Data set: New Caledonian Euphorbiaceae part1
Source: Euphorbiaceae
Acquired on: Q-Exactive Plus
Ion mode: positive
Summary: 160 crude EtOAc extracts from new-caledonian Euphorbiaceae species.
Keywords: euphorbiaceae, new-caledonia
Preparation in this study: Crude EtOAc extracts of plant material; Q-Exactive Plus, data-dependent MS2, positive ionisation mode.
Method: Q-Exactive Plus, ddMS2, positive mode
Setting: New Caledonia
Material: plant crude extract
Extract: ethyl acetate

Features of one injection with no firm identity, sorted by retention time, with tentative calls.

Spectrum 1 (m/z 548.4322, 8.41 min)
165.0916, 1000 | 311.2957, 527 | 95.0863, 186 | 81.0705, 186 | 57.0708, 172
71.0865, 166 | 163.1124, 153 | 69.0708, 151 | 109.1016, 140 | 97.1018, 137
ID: By mass alone: 165.0916 C10H13O2+, 163.1124 C11H15O+, 109.1016 C8H13+, 97.1018 C7H13+, 95.0863 C7H11+, 81.0705 C6H9+. No confident formula. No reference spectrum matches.

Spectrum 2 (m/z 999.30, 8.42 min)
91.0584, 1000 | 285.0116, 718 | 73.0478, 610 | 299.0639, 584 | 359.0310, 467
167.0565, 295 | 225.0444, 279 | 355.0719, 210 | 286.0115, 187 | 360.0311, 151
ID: Reads as siloxane background ion.

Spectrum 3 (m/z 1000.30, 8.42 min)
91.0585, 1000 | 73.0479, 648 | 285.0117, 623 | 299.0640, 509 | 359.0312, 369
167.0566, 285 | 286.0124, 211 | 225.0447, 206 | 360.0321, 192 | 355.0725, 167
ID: Reads as siloxane background ion.

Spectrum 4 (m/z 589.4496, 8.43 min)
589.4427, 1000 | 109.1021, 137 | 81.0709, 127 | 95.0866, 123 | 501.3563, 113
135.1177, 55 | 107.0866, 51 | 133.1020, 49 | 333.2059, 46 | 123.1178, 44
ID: By mass alone: 135.1177 C10H15+, 133.1020 C10H13+, 109.1021 C8H13+. No confident formula. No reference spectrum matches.

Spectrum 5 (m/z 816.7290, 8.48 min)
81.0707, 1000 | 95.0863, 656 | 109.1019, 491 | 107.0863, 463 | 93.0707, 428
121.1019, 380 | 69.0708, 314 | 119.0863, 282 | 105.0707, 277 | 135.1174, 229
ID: By mass alone: 135.1174 C10H15+, 119.0863 C9H11+, 109.1019 C8H13+, 107.0863 C8H11+, 105.0707 C8H9+, 95.0863 C7H11+, 93.0707 C7H9+. No confident formula. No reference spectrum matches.

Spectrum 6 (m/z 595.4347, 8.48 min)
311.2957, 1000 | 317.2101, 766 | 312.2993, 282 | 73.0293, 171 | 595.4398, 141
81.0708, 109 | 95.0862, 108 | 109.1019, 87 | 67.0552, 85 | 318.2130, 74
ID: By mass alone: 109.1019 C8H13+, 95.0862 C7H11+. No confident formula. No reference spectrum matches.

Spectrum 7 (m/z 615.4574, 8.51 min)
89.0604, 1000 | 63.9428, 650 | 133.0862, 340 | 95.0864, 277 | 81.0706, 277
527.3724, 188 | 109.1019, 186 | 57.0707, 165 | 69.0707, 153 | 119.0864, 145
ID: By mass alone: 133.0862 C6H13O3+, 119.0864 C9H11+, 109.1019 C8H13+, 89.0604 C4H9O2+, 81.0706 C6H9+. Often a marker: 133.0862 (polyethylene glycol unit), 89.0604 (polyethylene glycol unit); isomers are possible. No confident formula. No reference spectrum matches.

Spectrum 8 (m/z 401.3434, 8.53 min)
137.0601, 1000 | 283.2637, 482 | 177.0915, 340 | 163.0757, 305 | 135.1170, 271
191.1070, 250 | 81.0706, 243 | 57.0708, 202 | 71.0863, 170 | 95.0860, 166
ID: By mass alone: 135.1170 C10H15+, 95.0860 C7H11+, 81.0706 C6H9+, 71.0863 C5H11+. No confident formula. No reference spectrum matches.

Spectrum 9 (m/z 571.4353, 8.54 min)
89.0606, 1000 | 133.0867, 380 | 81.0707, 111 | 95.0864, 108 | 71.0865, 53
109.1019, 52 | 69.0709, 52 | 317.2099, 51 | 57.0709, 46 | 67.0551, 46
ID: By mass alone: 133.0867 C6H13O3+, 109.1019 C8H13+, 95.0864 C7H11+, 89.0606 C4H9O2+, 81.0707 C6H9+. Often a marker: 133.0867 (polyethylene glycol unit), 89.0606 (polyethylene glycol unit); isomers are possible. No confident formula. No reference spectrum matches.

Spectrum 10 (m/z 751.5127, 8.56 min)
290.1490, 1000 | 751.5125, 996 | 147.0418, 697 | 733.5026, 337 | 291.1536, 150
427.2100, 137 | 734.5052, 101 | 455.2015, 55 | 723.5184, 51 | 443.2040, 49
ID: No confident formula. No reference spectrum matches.

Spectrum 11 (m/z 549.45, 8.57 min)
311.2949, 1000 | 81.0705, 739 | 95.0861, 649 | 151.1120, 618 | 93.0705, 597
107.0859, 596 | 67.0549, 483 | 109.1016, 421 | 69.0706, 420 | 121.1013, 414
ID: By mass alone: 151.1120 C10H15O+, 109.1016 C8H13+, 107.0859 C8H11+, 95.0861 C7H11+, 93.0705 C7H9+, 81.0705 C6H9+, 69.0706 C5H9+, 67.0549 C5H7+. No confident formula. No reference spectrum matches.

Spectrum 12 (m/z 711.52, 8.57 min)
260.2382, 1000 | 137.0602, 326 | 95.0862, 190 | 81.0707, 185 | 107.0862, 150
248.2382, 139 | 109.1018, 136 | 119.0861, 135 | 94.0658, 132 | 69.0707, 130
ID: By mass alone: 137.0602 C8H9O2+, 119.0861 C9H11+, 109.1018 C8H13+, 107.0862 C8H11+, 95.0862 C7H11+, 94.0658 C6H8N+. No confident formula. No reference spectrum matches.

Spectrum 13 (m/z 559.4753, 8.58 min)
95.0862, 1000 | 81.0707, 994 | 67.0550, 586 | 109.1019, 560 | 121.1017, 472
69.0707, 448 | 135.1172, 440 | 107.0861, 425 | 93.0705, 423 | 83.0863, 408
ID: By mass alone: 135.1172 C10H15+, 109.1019 C8H13+, 107.0861 C8H11+, 95.0862 C7H11+, 93.0705 C7H9+, 83.0863 C6H11+, 81.0707 C6H9+, 67.0550 C5H7+. No confident formula. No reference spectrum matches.

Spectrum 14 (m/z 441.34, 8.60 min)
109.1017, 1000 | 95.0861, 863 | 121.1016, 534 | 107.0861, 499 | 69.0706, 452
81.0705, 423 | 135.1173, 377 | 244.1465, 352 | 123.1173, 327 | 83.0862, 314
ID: By mass alone: 135.1173 C10H15+, 123.1173 C9H15+, 109.1017 C8H13+, 107.0861 C8H11+, 95.0861 C7H11+, 83.0862 C6H11+, 81.0705 C6H9+, 69.0706 C5H9+. No confident formula. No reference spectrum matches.

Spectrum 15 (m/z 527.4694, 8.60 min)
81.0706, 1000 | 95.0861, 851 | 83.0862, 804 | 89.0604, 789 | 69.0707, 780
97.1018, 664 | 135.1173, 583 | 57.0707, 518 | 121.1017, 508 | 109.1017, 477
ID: By mass alone: 135.1173 C10H15+, 109.1017 C8H13+, 97.1018 C7H13+, 95.0861 C7H11+, 89.0604 C4H9O2+, 83.0862 C6H11+, 81.0706 C6H9+, 69.0707 C5H9+. Often a marker: 89.0604 (polyethylene glycol unit); isomers are possible. No confident formula. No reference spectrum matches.

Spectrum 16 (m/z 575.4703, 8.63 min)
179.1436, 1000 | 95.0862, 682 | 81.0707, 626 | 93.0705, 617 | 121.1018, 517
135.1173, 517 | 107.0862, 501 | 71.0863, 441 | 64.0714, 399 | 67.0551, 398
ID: By mass alone: 135.1173 C10H15+, 107.0862 C8H11+, 95.0862 C7H11+, 93.0705 C7H9+, 81.0707 C6H9+, 71.0863 C5H11+. No confident formula. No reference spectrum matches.

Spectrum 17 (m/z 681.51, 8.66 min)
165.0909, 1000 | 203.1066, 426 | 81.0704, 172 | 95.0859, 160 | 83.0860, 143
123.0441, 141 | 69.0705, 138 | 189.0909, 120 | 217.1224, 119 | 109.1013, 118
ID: By mass alone: 123.0441 C7H7O2+, 109.1013 C8H13+, 95.0859 C7H11+, 83.0860 C6H11+, 81.0704 C6H9+, 69.0705 C5H9+. No confident formula. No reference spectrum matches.

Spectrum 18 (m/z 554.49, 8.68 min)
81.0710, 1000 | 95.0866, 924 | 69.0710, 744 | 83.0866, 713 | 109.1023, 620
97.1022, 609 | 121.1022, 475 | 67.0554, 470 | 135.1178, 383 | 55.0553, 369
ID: By mass alone: 135.1178 C10H15+. No confident formula. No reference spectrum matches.

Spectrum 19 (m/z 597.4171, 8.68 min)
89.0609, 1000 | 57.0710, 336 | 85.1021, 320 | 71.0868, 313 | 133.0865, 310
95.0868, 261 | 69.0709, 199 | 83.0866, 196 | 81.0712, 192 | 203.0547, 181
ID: By mass alone: 133.0865 C6H13O3+. Often a marker: 133.0865 (polyethylene glycol unit); isomers are possible. No confident formula. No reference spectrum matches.

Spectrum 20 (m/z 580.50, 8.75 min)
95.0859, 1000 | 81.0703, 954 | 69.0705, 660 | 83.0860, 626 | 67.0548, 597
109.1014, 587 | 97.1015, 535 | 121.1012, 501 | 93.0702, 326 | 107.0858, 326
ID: By mass alone: 109.1014 C8H13+, 107.0858 C8H11+, 97.1015 C7H13+, 95.0859 C7H11+, 93.0702 C7H9+, 83.0860 C6H11+, 81.0703 C6H9+, 69.0705 C5H9+, 67.0548 C5H7+. No confident formula. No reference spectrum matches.

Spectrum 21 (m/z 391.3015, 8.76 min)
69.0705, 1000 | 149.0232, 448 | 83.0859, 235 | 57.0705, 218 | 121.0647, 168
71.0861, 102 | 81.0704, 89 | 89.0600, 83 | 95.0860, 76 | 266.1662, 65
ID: By mass alone: 121.0647 C8H9O+, 95.0860 C7H11+, 89.0600 C4H9O2+, 83.0859 C6H11+, 81.0704 C6H9+, 71.0861 C5H11+, 69.0705 C5H9+, 57.0705 C4H9+. No confident formula. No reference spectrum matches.

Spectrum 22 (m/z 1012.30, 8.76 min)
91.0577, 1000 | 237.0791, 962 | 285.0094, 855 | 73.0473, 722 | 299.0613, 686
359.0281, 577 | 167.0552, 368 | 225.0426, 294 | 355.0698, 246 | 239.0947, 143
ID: Reads as siloxane background ion.

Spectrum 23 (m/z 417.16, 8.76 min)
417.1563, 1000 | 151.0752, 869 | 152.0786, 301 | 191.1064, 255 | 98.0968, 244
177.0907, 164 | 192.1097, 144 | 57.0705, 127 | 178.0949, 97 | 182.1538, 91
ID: By mass alone: 98.0968 C6H12N+, 57.0705 C4H9+. No confident formula. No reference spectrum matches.

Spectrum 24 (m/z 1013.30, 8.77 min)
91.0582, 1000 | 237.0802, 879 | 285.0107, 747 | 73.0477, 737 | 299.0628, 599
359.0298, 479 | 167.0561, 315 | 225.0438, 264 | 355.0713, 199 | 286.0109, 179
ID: Reads as siloxane background ion.

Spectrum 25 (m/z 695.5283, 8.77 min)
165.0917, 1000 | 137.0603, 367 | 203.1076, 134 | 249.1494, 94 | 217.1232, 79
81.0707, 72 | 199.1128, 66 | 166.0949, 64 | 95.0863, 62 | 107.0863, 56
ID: By mass alone: 165.0917 C10H13O2+, 137.0603 C8H9O2+, 107.0863 C8H11+, 95.0863 C7H11+, 81.0707 C6H9+. No confident formula. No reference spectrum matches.

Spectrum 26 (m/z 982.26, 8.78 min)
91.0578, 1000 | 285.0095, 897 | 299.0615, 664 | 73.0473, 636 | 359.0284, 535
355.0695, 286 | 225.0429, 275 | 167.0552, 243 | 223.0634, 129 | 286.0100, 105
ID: Reads as siloxane background ion.

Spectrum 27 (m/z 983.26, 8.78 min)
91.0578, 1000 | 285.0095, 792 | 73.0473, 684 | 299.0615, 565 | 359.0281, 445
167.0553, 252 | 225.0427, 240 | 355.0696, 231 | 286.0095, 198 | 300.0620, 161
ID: Reads as siloxane background ion.

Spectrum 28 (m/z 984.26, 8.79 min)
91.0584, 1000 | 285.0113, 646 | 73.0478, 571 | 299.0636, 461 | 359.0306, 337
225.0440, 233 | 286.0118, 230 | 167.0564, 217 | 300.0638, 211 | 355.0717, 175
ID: Reads as siloxane background ion.

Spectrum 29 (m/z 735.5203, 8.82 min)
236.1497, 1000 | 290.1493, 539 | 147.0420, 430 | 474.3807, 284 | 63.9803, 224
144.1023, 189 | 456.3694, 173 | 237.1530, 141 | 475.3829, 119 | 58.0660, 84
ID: By mass alone: 144.1023 C7H14NO2+. No confident formula. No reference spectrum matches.

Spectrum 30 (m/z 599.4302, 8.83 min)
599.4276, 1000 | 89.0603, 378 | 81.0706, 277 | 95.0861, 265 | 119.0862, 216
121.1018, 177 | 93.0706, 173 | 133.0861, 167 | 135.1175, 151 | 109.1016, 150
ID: By mass alone: 135.1175 C10H15+, 133.0861 C6H13O3+, 119.0862 C9H11+, 109.1016 C8H13+, 95.0861 C7H11+, 93.0706 C7H9+, 89.0603 C4H9O2+, 81.0706 C6H9+. Often a marker: 133.0861 (polyethylene glycol unit), 89.0603 (polyethylene glycol unit); isomers are possible. No confident formula. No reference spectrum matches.

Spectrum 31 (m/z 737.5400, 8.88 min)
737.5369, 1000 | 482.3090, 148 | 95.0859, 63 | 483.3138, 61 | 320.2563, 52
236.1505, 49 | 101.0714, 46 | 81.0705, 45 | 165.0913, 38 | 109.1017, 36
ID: A weak lead: HexCer 34:2;O3, C40H75NO9, [M+Na]+. The selected precursor is its M+1 isotope peak.

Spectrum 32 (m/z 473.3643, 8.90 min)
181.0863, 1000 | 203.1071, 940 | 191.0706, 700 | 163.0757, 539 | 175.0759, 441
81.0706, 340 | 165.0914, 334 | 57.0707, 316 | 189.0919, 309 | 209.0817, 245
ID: By mass alone: 81.0706 C6H9+. No confident formula. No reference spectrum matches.

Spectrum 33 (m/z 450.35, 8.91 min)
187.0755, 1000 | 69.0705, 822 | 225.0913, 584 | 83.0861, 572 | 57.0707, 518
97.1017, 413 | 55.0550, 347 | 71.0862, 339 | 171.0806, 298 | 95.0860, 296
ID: By mass alone: 97.1017 C7H13+, 95.0860 C7H11+, 83.0861 C6H11+, 71.0862 C5H11+, 69.0705 C5H9+, 57.0707 C4H9+. No confident formula. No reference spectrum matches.

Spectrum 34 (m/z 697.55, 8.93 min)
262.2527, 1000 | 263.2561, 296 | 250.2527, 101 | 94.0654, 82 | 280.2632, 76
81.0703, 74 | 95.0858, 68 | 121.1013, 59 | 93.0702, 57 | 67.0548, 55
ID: By mass alone: 95.0858 C7H11+, 94.0654 C6H8N+, 93.0702 C7H9+, 81.0703 C6H9+, 67.0548 C5H7+. No confident formula. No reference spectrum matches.
